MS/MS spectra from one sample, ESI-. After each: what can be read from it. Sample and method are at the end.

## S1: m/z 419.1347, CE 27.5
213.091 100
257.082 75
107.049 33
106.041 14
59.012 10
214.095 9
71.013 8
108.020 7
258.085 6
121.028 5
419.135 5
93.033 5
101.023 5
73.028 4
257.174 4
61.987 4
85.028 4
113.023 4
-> Candidate ion formulas, none certain: C20H21F2N4O2S-, score 0.88. If right, neutral C20H22F2N4O2S, [M-H]-. If C20H21F2N4O2S-: main product ions: 108.020 C4H2N3O-, 106.041 C5H4N3-. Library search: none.

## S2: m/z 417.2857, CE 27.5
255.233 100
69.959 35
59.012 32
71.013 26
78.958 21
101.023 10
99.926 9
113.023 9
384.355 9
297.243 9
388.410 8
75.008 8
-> Ion C22H41O7-, likely [M-H]- of C22H42O7; structure open.

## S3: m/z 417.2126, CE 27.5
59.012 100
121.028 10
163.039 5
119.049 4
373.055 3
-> Tentative composition C20H33O9-.

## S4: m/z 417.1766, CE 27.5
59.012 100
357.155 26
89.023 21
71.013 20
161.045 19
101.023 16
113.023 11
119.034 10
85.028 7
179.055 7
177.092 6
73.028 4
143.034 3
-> Tentative composition C19H29O10-. The call may need more than this one scan.

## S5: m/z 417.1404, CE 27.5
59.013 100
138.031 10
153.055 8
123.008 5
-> Low-mass fragments fit 138.031 C5H4N3O2-. Candidate ion formulas, none certain: C20H22FN4O3S-, score 0.83. If right, neutral C20H23FN4O3S, [M-H]-. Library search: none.

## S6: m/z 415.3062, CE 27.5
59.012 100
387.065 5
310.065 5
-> Ion C23H43O6-, likely [M-H]- of C23H44O6; structure open.

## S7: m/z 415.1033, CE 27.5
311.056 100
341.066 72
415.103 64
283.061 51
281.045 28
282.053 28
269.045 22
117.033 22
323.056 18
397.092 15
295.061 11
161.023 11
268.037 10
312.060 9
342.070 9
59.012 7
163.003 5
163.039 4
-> The ion is C21H19O9-.

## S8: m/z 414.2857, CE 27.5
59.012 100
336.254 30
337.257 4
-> Tentative composition C22H40NO6-.

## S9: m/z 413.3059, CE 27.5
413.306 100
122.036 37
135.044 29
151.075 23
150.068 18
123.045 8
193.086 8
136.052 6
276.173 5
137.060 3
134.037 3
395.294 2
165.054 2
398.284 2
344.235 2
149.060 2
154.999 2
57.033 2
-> Tentative composition C27H41O3-.

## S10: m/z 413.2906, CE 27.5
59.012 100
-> Ion C23H41O6-, likely [M-H]- of C23H42O6; structure open.

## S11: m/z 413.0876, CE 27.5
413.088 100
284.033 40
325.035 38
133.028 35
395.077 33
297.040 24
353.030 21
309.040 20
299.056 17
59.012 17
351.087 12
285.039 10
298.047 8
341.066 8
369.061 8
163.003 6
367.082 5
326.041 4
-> The ion is C21H17O9-.

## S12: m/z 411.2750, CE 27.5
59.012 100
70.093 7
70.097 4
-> Ion C23H39O6-, likely [M-H]- of C23H40O6; structure open.

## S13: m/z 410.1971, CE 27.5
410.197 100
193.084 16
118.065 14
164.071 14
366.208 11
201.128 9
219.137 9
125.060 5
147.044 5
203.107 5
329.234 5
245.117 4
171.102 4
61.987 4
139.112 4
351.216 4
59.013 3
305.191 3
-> Tentative composition C24H28NO5-.

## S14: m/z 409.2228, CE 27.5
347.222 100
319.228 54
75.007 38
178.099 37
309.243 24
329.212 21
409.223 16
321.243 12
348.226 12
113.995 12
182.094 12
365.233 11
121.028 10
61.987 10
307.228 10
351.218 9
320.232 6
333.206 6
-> Ion C22H33O7-, likely [M-H]- of C22H34O7; structure open.
Fragment ions: m/z 409.223 C22H33O7- precursor | m/z 351.218 C20H31O5- (C2H2O2 lost) | m/z 347.222 C21H31O4- (CH2O3 lost) | m/z 329.212 C21H29O3- (CH4O4 lost) | m/z 321.243 C20H33O3- (C2O4 lost) | m/z 319.228 C20H31O3- (C2H2O4 lost) | m/z 309.243 C19H33O3- (C3O4 lost) | m/z 307.228 C19H31O3- (C3H2O4 lost)

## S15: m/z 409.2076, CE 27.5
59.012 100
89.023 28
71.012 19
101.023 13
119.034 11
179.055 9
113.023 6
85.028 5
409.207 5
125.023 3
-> Tentative composition C18H33O10-. The call may need more than this one scan.

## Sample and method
Species named by the depositors: Passiflora edulis
MS platform: Q Exactive
Study: Reference metabolome of Passiflora edulis, several tissues, redundant spectra removed
